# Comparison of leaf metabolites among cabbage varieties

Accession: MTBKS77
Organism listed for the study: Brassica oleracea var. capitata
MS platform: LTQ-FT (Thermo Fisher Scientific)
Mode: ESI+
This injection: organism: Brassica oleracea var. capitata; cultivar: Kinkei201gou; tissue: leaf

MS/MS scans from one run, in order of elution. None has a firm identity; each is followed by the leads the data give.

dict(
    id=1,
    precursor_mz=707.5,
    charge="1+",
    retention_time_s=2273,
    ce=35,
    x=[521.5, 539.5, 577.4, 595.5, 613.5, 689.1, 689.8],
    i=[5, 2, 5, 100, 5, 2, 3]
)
Tentative composition C40H68O8P+. This scan alone may not settle the call.

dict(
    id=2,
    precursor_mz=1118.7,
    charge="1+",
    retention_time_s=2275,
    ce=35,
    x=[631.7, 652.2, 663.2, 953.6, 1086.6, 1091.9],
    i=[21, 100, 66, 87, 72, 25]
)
Tentative composition C60H96N9O11+. This ion alone may not settle the call.

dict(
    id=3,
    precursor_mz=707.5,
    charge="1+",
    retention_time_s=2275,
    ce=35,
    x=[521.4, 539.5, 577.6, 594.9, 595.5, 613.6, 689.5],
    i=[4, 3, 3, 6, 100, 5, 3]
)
Tentative composition C40H68O8P+. This scan alone may not settle the call.

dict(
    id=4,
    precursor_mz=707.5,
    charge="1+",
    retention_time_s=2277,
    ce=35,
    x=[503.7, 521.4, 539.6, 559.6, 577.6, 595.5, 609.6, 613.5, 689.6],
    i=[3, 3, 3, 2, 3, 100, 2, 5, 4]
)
Tentative composition C40H68O8P+. This scan alone may not settle the call.

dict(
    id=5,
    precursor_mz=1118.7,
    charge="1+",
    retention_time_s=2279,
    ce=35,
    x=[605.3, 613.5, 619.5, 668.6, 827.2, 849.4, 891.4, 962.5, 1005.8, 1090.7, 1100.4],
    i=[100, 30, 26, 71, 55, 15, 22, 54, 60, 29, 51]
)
Tentative composition C60H96N9O11+. This ion alone may not settle the call.

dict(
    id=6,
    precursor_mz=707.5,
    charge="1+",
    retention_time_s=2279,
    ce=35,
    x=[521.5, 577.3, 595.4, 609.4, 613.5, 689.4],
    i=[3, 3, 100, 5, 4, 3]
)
Tentative composition C40H68O8P+. This scan alone may not settle the call.
Possible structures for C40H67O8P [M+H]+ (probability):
- 0.09 CCC=CCC=CCC=CCC=CCC=CCCCCCC(=O)OC(COC(=O)CCCCCCCC=CCCCC)COP(=O)(O)OC
- 0.06 CCC=CCC=CCC=CCC=CCCCCC(=O)OC(COC(=O)CCCCCCCC=CCC=CCCCCC)COP(=O)(O)OC
- 0.06 CCC=CCC=CCC=CCCCCCCCCCC(=O)OC(COC(=O)CCCCCC=CCC=CCC=CCC)COP(=O)(O)OC
- 0.05 CCC=CCC=CCC=CCCCCCCCC(=O)OCC(COP(=O)(O)OC)OC(=O)CCCCCCCC=CCC=CCC=CCC
- 0.05 CCC=CCC=CCC=CCC=CCCCCCCC(=O)OC(COC(=O)CCCCCCCC=CCC=CCCC)COP(=O)(O)OC
- 0.69 something else

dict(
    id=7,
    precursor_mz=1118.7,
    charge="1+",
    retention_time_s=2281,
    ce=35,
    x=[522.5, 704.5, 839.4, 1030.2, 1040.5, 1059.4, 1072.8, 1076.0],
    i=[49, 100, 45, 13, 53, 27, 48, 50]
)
Tentative composition C60H96N9O11+. This ion alone may not settle the call.

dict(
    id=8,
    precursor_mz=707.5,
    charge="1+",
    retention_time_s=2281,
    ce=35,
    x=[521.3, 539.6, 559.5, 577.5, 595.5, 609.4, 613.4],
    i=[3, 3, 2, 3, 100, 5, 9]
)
Tentative composition C40H68O8P+. This scan alone may not settle the call.

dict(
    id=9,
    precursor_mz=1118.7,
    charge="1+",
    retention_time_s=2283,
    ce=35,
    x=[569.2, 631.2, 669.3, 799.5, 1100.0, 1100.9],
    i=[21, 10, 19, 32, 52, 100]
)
Tentative composition C60H96N9O11+. This ion alone may not settle the call.

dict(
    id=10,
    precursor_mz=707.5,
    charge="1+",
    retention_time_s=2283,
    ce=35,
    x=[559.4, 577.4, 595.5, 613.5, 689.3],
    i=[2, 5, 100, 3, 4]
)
Tentative composition C40H68O8P+. This scan alone may not settle the call.

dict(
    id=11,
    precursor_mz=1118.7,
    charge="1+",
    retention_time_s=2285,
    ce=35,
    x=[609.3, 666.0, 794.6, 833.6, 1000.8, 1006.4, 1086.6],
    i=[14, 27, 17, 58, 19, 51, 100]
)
Tentative composition C60H96N9O11+. This ion alone may not settle the call.

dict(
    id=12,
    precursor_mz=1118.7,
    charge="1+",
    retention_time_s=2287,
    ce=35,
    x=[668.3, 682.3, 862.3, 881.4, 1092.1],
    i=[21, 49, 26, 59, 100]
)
Tentative composition C60H96N9O11+. This ion alone may not settle the call.

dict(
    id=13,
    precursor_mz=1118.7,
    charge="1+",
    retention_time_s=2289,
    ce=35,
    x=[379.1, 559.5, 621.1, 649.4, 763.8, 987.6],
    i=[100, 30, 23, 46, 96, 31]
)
Tentative composition C60H96N9O11+. This ion alone may not settle the call.

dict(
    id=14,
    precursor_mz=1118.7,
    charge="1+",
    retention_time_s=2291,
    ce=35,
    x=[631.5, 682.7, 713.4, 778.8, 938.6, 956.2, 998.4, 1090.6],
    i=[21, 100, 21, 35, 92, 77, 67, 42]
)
Tentative composition C60H96N9O11+. This ion alone may not settle the call.

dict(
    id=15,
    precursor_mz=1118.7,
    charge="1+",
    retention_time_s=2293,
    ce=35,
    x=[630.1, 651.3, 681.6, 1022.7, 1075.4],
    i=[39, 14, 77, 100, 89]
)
[M+NH4]+ of C60H92N8O11; a weak lead is Aureobasidin A, CCC(C)C1NC(=O)C2CCCN2C(=O)C(Cc2ccccc2)N(C)C(=O)C(Cc2ccccc2)NC(=O)C(C(C)C)N(C)C(=O)C(C(C)CC)OC(=O)C(C(C)(C)O)N(C)C(=O)C(CC(C)C)NC(=O)C(C(C)C)N(C)C1=O or something close to it. This ion alone may not settle the call.
